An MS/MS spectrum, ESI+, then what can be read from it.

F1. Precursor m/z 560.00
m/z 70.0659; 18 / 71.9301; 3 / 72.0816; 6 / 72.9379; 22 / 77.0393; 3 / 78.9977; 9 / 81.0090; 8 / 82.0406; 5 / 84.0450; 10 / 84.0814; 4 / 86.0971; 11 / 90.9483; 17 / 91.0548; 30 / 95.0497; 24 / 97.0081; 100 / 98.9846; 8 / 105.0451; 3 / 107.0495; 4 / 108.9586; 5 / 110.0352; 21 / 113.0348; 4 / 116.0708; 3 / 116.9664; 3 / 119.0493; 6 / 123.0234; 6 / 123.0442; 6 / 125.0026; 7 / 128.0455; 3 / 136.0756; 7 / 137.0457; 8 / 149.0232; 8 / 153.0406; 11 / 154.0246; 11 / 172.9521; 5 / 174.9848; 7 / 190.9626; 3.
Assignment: Likely inorganic or metal-containing ion. A better scan would help confirm this. tR 162 s.

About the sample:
Mass spectrometer: Q Exactive
This injection: material: sewage sludge
Study: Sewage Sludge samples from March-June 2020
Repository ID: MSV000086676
